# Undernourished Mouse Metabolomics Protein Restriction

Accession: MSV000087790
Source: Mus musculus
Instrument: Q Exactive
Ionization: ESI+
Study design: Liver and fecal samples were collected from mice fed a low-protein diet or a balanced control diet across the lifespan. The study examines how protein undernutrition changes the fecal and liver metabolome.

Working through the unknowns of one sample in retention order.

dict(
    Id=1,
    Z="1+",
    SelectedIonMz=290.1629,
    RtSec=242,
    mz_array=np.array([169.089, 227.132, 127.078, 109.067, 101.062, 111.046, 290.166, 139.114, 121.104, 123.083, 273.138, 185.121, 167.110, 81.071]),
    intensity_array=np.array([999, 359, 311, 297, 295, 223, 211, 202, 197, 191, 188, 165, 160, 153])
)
Composition C13H24NO6+; not identified further. A better scan would help confirm this. Much of the strong signal is not assigned to this ion.

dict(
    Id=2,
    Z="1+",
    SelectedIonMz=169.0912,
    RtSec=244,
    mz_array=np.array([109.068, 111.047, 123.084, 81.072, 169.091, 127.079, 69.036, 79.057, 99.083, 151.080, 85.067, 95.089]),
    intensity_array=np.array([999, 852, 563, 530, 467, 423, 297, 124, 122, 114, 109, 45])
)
Losses from the precursor: H2O to 151.080, C2H2O to 127.079.

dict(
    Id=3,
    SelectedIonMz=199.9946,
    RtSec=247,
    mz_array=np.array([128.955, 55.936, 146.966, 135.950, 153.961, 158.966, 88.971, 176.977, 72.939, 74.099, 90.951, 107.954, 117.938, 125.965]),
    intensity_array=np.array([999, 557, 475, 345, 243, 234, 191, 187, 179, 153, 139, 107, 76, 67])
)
Reads as inorganic or metal-containing ion. Estimated probability 0.80.

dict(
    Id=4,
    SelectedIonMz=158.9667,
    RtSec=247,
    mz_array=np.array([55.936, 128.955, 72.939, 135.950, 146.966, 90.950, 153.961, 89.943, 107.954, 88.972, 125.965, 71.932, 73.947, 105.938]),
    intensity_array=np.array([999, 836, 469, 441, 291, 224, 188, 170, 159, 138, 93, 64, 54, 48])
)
Reads as inorganic or metal-containing ion. Estimated probability 0.80.

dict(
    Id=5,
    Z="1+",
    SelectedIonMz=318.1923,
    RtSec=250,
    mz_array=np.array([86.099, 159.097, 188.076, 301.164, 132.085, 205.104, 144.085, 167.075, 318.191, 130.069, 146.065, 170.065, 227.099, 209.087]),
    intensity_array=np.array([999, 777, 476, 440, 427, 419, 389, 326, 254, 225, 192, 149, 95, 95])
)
Tentative composition C15H28NO6+. The call may need more than this one scan. Much of the strong signal is not assigned to this ion.

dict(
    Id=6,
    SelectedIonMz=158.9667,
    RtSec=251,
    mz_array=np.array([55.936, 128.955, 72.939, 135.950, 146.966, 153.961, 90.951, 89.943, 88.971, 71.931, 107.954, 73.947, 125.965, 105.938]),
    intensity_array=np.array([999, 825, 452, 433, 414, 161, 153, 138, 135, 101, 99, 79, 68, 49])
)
Reads as inorganic or metal-containing ion. Estimated probability 0.80.

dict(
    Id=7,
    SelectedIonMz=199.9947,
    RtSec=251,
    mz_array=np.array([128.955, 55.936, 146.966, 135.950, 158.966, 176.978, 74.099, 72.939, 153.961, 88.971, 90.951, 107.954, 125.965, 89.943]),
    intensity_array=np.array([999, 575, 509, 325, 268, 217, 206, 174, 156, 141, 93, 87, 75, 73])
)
Reads as inorganic or metal-containing ion. Estimated probability 0.80.

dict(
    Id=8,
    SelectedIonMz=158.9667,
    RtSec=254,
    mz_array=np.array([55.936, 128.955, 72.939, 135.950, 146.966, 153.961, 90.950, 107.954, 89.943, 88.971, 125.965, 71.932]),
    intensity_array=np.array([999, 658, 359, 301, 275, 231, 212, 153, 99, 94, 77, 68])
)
Reads as inorganic or metal-containing ion. Estimated probability 0.80.

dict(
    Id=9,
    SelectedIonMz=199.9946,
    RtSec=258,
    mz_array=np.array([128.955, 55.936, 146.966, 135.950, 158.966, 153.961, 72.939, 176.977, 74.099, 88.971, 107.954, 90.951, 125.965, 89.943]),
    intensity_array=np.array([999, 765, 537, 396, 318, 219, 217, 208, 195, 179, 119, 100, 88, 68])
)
Reads as inorganic or metal-containing ion. Estimated probability 0.80.

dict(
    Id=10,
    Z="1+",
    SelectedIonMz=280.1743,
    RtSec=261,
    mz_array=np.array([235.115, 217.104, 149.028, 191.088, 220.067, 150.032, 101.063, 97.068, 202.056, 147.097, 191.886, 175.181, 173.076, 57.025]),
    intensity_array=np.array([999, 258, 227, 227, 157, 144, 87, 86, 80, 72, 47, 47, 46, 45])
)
Tentative composition C15H23N2O3+. What was isolated is the M+1 isotope of that ion.

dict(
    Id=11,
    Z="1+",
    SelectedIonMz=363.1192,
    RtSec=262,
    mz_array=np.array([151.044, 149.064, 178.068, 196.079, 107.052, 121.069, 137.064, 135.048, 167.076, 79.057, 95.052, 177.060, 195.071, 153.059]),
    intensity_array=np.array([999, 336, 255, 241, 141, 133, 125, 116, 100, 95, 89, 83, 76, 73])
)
Candidate ion formulas, none certain: C18H20FN2O3S+, score 0.73. Top candidate: [M+H]+ of C18H19FN2O3S. Assuming C18H20FN2O3S+: fragment formulas: 196.079 C10H14NOS+, 178.068 C10H12NS+, 153.059 C5H13O3S+, 149.064 C6H13O2S+, 137.064 C5H13O2S+, 135.048 C5H11O2S+, 121.069 C5H13OS+, 107.052 C4H11OS+.

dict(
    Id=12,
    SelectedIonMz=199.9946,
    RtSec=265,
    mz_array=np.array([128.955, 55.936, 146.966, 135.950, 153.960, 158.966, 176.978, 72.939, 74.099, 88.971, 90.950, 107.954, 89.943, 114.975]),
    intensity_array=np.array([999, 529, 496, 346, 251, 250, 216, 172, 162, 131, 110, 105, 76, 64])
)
Reads as inorganic or metal-containing ion. Estimated probability 0.80.

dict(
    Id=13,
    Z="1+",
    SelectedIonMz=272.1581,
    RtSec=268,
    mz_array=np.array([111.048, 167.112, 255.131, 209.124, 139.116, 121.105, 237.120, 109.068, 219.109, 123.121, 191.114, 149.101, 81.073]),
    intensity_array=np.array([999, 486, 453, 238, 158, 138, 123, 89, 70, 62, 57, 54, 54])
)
Losses from the precursor: NH3 to 255.131, H2O + NH3 to 237.120.

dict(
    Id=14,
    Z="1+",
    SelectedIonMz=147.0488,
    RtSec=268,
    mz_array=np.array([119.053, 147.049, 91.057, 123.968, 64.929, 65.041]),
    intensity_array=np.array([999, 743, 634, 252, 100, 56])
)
Losses from the precursor: CO to 119.053. Candidate ion formulas, none certain: C6H11O2S+, score 0.25.

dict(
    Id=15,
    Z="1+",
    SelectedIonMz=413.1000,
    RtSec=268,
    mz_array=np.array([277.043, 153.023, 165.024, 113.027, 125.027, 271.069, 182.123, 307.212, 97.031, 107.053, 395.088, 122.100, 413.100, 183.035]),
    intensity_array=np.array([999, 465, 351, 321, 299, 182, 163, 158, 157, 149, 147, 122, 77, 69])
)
Losses from the precursor: H2O to 395.088. Candidate ion formulas, none certain: C18H16F3N2O6+, score 0.21; C18H19F2N2O5S+, score 0.12.

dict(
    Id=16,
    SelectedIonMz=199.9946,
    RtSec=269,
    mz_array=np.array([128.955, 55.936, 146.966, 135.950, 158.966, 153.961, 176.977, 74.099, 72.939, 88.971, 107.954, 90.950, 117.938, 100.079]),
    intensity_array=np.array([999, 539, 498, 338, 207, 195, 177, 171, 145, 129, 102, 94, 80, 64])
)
Reads as inorganic or metal-containing ion. Estimated probability 0.80.

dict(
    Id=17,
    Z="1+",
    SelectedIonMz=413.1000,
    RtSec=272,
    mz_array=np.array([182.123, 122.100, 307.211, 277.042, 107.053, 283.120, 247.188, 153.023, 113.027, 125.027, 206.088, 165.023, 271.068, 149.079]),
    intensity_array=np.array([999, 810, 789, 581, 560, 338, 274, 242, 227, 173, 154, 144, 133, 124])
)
Reads as metal adduct ion. Estimated probability 0.53.

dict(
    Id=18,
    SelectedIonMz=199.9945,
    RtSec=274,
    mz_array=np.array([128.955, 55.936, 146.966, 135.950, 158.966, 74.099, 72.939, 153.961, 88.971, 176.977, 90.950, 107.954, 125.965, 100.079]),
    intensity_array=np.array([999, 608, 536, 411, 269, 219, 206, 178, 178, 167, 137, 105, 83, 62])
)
Reads as inorganic or metal-containing ion. Estimated probability 0.80.

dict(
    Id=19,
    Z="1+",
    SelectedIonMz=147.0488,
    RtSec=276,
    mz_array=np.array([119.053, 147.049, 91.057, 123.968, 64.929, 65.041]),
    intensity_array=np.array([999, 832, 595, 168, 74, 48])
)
Losses from the precursor: CO to 119.053. Candidate ion formulas, none certain: C6H11O2S+, score 0.28.

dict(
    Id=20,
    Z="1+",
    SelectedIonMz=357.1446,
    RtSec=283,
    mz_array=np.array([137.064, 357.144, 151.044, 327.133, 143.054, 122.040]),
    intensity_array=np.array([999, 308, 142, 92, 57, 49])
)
Composition C17H22N2NaO5+; not identified further. Another ion of the same compound would help confirm this. Much of the strong signal is not assigned to this ion.

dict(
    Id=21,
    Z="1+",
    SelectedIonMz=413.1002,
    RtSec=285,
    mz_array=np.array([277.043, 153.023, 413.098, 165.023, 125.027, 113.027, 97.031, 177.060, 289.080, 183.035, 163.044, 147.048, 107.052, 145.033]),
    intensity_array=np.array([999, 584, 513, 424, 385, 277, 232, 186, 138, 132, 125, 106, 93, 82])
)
Candidate ion formulas, none certain: C18H22FN2O4S2+, score 0.74. Top candidate: [M+H]+ of C18H21FN2O4S2. Assuming C18H22FN2O4S2+: fragment formulas: 277.043 C16H9N2OS+, 153.023 C4H9O4S+, 147.048 C6H11O2S+, 145.033 C6H9O2S+, 125.027 C3H9O3S+, 107.052 C4H11OS+.

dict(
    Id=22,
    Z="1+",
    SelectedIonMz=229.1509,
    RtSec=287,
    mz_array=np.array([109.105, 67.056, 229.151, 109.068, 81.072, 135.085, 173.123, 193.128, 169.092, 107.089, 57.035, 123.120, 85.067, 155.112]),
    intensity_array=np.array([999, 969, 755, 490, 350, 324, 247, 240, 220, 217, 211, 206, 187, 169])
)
Losses from the precursor: 2 H2O to 193.128.

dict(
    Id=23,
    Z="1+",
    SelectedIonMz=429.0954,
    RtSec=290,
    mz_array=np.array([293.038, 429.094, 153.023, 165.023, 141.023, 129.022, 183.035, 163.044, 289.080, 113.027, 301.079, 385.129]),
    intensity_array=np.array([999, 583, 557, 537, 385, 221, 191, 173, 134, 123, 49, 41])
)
Candidate ion formulas, none certain: C12H23N4O9P2+, score 0.16.

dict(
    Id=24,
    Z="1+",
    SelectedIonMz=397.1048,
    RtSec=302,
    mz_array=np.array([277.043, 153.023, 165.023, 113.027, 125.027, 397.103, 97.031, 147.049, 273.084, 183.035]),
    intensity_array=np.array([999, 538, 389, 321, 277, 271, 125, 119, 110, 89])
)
Candidate ion formulas, none certain: C12H21N4O9S+, score 0.10.

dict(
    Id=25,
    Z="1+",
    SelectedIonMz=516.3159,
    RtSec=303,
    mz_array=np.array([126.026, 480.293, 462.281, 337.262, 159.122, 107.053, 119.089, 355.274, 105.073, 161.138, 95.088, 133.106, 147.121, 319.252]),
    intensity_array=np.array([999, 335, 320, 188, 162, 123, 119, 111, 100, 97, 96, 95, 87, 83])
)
Losses from the precursor: 2 H2O to 480.293, 3 H2O to 462.281.

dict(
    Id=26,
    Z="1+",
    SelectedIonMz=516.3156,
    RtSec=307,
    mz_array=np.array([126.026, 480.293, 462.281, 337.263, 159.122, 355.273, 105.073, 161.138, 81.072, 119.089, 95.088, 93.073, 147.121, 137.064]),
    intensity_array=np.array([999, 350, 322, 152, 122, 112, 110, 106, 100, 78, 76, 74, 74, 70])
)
Losses from the precursor: 2 H2O to 480.293, 3 H2O to 462.281.

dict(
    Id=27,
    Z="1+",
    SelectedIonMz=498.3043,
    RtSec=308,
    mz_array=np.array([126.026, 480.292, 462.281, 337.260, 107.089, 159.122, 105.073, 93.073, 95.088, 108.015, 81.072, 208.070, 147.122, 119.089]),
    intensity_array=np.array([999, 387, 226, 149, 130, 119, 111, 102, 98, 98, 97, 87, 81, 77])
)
Losses from the precursor: H2O to 480.292, 2 H2O to 462.281.

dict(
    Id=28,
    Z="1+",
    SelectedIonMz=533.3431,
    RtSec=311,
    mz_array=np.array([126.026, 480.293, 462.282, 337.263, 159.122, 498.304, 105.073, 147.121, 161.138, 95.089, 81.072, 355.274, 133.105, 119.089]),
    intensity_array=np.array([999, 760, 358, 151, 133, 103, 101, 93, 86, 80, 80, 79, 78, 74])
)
Losses from the precursor: H2O + NH3 to 498.304. Candidate ion formulas, none certain: C30H49N2O4S+, score 0.09.

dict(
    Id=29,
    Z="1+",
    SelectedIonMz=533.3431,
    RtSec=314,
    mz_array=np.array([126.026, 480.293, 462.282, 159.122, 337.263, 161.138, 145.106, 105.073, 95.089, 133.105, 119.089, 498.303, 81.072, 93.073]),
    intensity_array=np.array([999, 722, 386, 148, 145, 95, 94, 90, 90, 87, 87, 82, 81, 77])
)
Candidate ion formulas, none certain: C30H49N2O4S+, score 0.10.
